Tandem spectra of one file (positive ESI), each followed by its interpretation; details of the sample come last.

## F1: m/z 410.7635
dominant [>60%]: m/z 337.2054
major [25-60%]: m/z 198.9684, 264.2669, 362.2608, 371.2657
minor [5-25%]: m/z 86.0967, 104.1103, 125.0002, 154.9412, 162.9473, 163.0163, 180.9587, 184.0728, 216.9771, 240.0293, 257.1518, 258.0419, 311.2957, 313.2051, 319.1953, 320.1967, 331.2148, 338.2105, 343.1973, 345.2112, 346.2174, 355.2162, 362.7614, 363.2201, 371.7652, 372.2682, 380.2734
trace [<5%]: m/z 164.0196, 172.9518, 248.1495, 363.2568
Losses from the precursor: CH4S to 362.7614. No confident formula. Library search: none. Observed at 8.0 min.

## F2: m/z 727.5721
dominant [>60%]: m/z 184.0735
major [25-60%]: m/z 361.2737, 542.4908, 544.5057 [C34H67NNaO2+], 666.4845, 668.5002 [C36H72NNaO6P+]
minor [5-25%]: m/z 86.0975, 146.9818 [C2H5NaO4P+], 266.2846 [C18H36N+], 279.2686 [C19H35O+], 339.2902, 362.2765, 364.2614, 543.4925, 545.5107, 667.4879, 669.5049, 725.5562, 727.5722 [C39H81N2NaO6P+ precursor]
trace [<5%]: m/z 95.0849, 109.1010, 119.0871, 121.1022, 133.1011, 164.9927, 185.0743, 203.1805, 280.2727, 330.2793, 337.2776, 363.2829, 438.2986, 522.5222, 546.5101, 583.5076, 670.5034
Best ion formula, uncertain: C39H81N2NaO6P+. Observed at 8.6 min.

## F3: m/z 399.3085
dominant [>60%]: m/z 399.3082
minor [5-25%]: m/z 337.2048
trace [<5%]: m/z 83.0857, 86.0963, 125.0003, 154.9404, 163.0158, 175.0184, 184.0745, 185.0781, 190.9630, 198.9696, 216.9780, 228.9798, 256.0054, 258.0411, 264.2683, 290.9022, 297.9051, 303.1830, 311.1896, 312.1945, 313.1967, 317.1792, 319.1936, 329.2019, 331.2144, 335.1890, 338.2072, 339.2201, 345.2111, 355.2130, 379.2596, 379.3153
No confident formula. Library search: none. Observed at 7.6 min.

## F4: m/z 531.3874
dominant [>60%]: m/z 531.3871 [C27H56NaO8+ precursor]
minor [5-25%]: m/z 311.2944 [C20H39O2+]
trace [<5%]: m/z 102.0914, 180.9579, 184.0740, 264.2701, 311.1901, 312.2987, 362.2554, 371.2677, 371.7633, 372.2693, 380.2675, 380.7774, 408.3466, 476.3133, 478.3324, 528.6783
C27H56NaO8+; most likely C27H56O8 as [M+Na]+. No structure assigned. Class: Organooxygen compounds. Another ion of the same compound would help confirm this. Observed at 7.6 min.

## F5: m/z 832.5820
dominant [>60%]: m/z 184.0733
minor [5-25%]: m/z 146.9816 [C2H5NaO4P+], 185.0760, 646.4913, 649.5194, 650.5229, 770.4825, 773.5138, 774.5137, 829.5552, 832.5840 [C46H84NNaO8P+ precursor]
trace [<5%]: m/z 86.0978, 124.9999, 207.9995, 341.3044, 624.5070, 627.5327, 628.5386, 645.4838, 647.4903, 651.5287, 769.4813, 771.4890, 775.5145, 828.5552, 830.5576
Best ion formula, uncertain: C46H84NNaO8P+. Class: Glycerophospholipids. Observed at 8.2 min.

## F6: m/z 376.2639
dominant [>60%]: m/z 145.1017 [C11H13+]
major [25-60%]: m/z 119.0850 [C9H11+], 159.1160 [C12H15+]
minor [5-25%]: m/z 86.0598 [C4H8NO+], 117.0697 [C9H9+], 125.0007, 131.0868, 146.1042, 160.1225, 308.9049, 331.2135, 337.1996, 376.2662 [C26H34NO+ precursor]
trace [<5%]: m/z 118.0738, 229.0730, 303.1845, 311.1898
Ion formula C26H34NO+; adduct and structure open. This scan alone may not settle the call. Observed at 7.5 min.

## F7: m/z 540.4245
dominant [>60%]: m/z 340.3208 [C21H42NO2+]
major [25-60%]: m/z 184.0727 [C9H12O4+•], 540.4263 [C31H58NO6+ precursor]
minor [5-25%]: m/z 102.0915 [C5H12NO+], 104.1064 [C5H14NO+], 123.1169 [C9H15+], 283.2634 [C18H35O2+], 341.3238
trace [<5%]: m/z 81.0709, 86.0964, 124.1190, 128.1053, 284.2690, 300.2887 [C18H38NO2+], 337.2043, 342.3295, 366.3353 [C23H44NO2+], 367.3384, 464.8262, 478.3304, 520.3766, 538.3402, 538.3853
C31H58NO6+; most likely C31H57NO6 as [M+H]+. No structure assigned. Class: Fatty Acyls. This scan alone may not settle the call. Observed at 7.4 min.
Structure candidates for C31H57NO6 [M+H]+, most likely first: 0.18 CCCCCCCCCCCCCCCC(=O)OCCN1C(C)(C)CC(OC(=O)CCC(=O)O)CC1(C)C (in silico) | 0.82 not listed

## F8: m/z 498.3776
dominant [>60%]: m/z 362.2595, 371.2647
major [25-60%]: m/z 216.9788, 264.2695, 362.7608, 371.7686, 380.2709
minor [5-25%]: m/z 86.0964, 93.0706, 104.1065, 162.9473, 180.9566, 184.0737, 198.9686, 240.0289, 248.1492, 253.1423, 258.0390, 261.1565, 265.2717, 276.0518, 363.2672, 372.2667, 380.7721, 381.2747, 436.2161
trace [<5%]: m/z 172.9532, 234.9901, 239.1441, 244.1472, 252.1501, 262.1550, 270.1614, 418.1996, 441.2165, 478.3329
No confident formula. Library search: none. Observed at 7.8 min.

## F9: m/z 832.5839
dominant [>60%]: m/z 184.0735
major [25-60%]: m/z 146.9818 [C2H5NaO4P+], 832.5861 [C46H84NNaO8P+ precursor]
minor [5-25%]: m/z 86.0973 [C5H12N+], 185.0763, 645.4877, 646.4907, 647.4985, 649.5180, 650.5225, 769.4819, 770.4843, 771.4902, 773.5109 [C43H75NaO8P+], 774.5164, 828.5557, 829.5583, 830.5653
trace [<5%]: m/z 125.0000, 147.9871, 164.9918, 341.3049, 623.5042, 624.5089, 625.5168, 627.5352, 628.5387, 648.5066, 651.5257, 772.4985, 775.5172
Best ion formula, uncertain: C46H84NNaO8P+. Class: Glycerophospholipids. Observed at 8.6 min.

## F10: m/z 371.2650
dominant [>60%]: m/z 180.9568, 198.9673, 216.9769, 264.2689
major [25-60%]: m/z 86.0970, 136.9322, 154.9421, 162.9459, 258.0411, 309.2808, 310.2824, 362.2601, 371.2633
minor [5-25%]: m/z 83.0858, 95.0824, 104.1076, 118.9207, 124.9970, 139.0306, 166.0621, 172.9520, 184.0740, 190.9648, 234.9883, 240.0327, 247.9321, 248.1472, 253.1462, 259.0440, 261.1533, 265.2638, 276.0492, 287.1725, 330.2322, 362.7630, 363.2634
No confident formula. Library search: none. Observed at 7.4 min.

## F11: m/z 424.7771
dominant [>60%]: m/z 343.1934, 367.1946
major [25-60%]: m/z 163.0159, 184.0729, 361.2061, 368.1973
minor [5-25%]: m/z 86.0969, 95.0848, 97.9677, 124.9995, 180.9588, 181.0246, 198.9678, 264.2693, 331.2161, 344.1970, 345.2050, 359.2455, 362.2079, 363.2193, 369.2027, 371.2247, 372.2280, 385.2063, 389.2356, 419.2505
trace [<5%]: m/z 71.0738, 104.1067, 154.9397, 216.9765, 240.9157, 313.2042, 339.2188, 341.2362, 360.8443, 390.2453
No confident formula. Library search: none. Observed at 8.1 min.

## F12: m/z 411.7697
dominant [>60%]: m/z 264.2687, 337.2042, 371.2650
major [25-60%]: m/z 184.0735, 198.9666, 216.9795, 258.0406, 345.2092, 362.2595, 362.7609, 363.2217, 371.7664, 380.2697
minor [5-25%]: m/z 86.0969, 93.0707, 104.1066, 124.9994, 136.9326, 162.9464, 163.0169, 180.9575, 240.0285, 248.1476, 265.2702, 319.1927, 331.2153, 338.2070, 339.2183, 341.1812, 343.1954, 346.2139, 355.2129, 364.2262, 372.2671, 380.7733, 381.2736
No confident formula. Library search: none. Observed at 7.4 min.

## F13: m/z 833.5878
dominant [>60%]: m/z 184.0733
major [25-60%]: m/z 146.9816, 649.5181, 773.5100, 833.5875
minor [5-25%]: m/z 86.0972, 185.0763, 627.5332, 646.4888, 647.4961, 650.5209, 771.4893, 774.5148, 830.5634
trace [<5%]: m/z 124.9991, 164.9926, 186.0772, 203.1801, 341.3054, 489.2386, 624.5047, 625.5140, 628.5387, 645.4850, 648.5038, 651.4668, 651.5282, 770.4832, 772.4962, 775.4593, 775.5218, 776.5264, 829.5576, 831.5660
Likely the lipid PC 40:7 (C48H82NO8P, [M+H]+). The selected precursor is its M+1 isotope peak. Observed at 8.5 min.

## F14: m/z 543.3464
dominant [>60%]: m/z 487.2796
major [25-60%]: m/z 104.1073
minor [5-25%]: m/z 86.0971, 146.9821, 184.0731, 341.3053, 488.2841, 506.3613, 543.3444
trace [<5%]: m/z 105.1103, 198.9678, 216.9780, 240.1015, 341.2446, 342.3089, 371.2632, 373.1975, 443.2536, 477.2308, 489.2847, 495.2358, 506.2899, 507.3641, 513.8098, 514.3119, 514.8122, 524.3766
No confident formula. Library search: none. Observed at 7.1 min.

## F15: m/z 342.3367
dominant [>60%]: m/z 283.2632 [C18H35O2+]
minor [5-25%]: m/z 184.0728, 264.2713, 284.2677, 342.3399 [C21H44NO2+ precursor]
trace [<5%]: m/z 81.0712, 124.9981, 136.9305, 247.0840, 285.2731
Ion formula C21H44NO2+; adduct and structure open. This scan alone may not settle the call. Observed at 7.3 min.

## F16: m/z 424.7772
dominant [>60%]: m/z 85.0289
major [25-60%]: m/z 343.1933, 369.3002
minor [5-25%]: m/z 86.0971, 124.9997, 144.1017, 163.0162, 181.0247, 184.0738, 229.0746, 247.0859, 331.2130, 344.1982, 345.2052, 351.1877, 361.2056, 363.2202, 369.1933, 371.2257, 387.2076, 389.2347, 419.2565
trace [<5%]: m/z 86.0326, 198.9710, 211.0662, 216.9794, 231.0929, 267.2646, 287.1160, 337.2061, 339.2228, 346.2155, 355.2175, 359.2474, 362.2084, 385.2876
No confident formula. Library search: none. Observed at 7.5 min.

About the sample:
Source: Mus musculus
Acquired on: impact
Preparation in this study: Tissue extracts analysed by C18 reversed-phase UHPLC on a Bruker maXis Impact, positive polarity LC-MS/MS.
Material: uterus
Treatment: GBS colonization
Method: C18 RP-UHPLC positive maXis Impact
